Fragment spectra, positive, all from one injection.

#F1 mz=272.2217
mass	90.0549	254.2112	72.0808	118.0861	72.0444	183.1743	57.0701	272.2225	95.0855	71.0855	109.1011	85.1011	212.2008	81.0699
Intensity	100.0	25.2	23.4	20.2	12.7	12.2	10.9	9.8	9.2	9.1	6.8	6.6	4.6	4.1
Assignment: Likely 3-(dodecanoylamino)propanoic acid, CCCCCCCCCCCC(=O)NCCC(=O)O or a close isomer (C15H29NO3, [M+H]+). Likely class: Fatty Acyls. Estimated probability 0.70. RT = 6.0 min.
Candidates for C15H29NO3 [M+H]+, with the chance of each: 3-(dodecanoylamino)propanoic acid, CCCCCCCCCCCC(=O)NCCC(=O)O (70%); N-Dodecanoyl-N-methylglycine, CCCCCCCCCCCC(=O)N(C)CC(=O)O (3%); something else (27%)
Peaks: m/z 272.2225 C15H30NO3+ precursor; m/z 254.2112 C15H28NO2+; m/z 212.2008 C13H26NO+; m/z 183.1743 C12H23O+; m/z 118.0861 C5H12NO2+; m/z 109.1011 C8H13+; m/z 95.0855 C7H11+; m/z 90.0549 C3H8NO2+; m/z 85.1011 C6H13+; m/z 81.0699 C6H9+; m/z 72.0808 C4H10N+; m/z 72.0444 C3H6NO+; m/z 71.0855 C5H11+; m/z 57.0701 C4H9+

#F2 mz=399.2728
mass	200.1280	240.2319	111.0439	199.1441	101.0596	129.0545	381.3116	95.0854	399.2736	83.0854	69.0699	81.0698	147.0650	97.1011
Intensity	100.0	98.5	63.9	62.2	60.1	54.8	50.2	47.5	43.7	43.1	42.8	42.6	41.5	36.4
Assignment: By mass alone: 147.0650 C6H11O4+, 129.0545 C6H9O3+, 111.0439 C6H7O2+, 101.0596 C5H9O2+, 97.1011 C7H13+, 95.0854 C7H11+, 83.0854 C6H11+, 81.0698 C6H9+, 69.0699 C5H9+. No formula scored well. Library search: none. RT = 6.0 min

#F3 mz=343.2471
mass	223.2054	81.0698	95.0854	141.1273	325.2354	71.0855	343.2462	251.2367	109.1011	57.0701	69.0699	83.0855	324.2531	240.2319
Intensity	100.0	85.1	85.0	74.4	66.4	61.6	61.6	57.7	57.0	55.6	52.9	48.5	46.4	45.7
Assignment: Tentative composition C19H35O5+. Estimated probability 0.82. RT = 6.1 min.
Peaks: m/z 343.2462 C19H35O5+ precursor; m/z 251.2367 C17H31O+; m/z 223.2054 C15H27O+; m/z 141.1273 C9H17O+; m/z 109.1011 C8H13+; m/z 95.0854 C7H11+; m/z 83.0855 C6H11+; m/z 81.0698 C6H9+; m/z 71.0855 C5H11+; m/z 69.0699 C5H9+; m/z 57.0701 C4H9+

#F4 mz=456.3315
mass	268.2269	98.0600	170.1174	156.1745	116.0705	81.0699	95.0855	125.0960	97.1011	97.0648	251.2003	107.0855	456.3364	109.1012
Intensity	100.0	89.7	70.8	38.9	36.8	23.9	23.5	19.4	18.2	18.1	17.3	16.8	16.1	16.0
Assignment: Tentative composition C25H46NO6+. Estimated probability 0.59. RT = 6.1 min.
Peaks: m/z 456.3364 C25H46NO6+ precursor; m/z 268.2269 C16H30NO2+; m/z 251.2003 C16H27O2+; m/z 170.1174 C9H16NO2+; m/z 156.1745 C10H22N+; m/z 125.0960 C8H13O+; m/z 116.0705 C5H10NO2+; m/z 109.1012 C8H13+; m/z 107.0855 C8H11+; m/z 98.0600 C5H8NO+; m/z 97.1011 C7H13+; m/z 97.0648 C6H9O+; m/z 95.0855 C7H11+; m/z 81.0699 C6H9+

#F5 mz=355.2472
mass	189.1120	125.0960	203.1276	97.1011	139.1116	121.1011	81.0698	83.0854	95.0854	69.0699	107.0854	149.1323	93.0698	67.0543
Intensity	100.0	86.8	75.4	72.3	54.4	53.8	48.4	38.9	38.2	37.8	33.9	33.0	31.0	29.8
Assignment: By mass alone: 149.1323 C11H17+, 139.1116 C9H15O+, 125.0960 C8H13O+, 121.1011 C9H13+, 107.0854 C8H11+, 97.1011 C7H13+, 95.0854 C7H11+, 93.0698 C7H9+, 83.0854 C6H11+, 81.0698 C6H9+, 69.0699 C5H9+, 67.0543 C5H7+. No formula scored well. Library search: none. RT = 6.1 min

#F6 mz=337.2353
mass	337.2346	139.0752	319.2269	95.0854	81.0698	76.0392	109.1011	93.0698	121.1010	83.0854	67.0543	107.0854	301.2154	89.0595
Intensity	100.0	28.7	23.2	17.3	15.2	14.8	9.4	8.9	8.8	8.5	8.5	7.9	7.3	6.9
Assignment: Mass differences fit 2 H2O to 301.2154. By mass alone: 121.1010 C9H13+, 109.1011 C8H13+, 107.0854 C8H11+, 95.0854 C7H11+, 93.0698 C7H9+, 89.0595 C4H9O2+, 83.0854 C6H11+, 81.0698 C6H9+, 76.0392 C2H6NO2+, 67.0543 C5H7+. Possible markers: 89.0595 (polyethylene glycol unit). No formula scored well. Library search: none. RT = 6.2 min

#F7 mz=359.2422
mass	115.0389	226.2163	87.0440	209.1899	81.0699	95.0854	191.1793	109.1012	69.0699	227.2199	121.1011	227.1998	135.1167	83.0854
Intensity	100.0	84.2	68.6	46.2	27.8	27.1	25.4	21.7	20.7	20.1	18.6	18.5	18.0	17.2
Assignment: C19H35O6+; most likely C19H34O6 as [M+H]+. No structure assigned. A better scan would help confirm this. Estimated probability 0.85. RT = 6.2 min.
Peaks: m/z 227.1998 C14H27O2+; m/z 209.1899 C14H25O+; m/z 191.1793 C14H23+; m/z 135.1167 C10H15+; m/z 121.1011 C9H13+; m/z 115.0389 C5H7O3+; m/z 109.1012 C8H13+; m/z 95.0854 C7H11+; m/z 87.0440 C4H7O2+; m/z 83.0854 C6H11+; m/z 81.0699 C6H9+; m/z 69.0699 C5H9+

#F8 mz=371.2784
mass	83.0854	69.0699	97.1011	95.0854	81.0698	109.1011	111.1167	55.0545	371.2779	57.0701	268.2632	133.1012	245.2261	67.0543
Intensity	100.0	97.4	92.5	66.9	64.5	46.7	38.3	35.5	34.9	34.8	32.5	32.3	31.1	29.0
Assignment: By mass alone: 133.1012 C10H13+, 111.1167 C8H15+, 109.1011 C8H13+, 97.1011 C7H13+, 95.0854 C7H11+, 83.0854 C6H11+, 81.0698 C6H9+, 69.0699 C5H9+, 67.0543 C5H7+, 57.0701 C4H9+, 55.0545 C4H7+. No formula scored well. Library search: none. RT = 6.2 min

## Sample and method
Source given for the study: built environment
Instrument: Q Exactive
Preparation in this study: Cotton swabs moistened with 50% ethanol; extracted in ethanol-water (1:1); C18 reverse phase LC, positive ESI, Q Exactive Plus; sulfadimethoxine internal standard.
Material: metal surface swab
Extract: 50% ethanol
Surface location: door_handle_lab
Setting: research building
Method: C18 positive ESI Q Exactive Plus
Project: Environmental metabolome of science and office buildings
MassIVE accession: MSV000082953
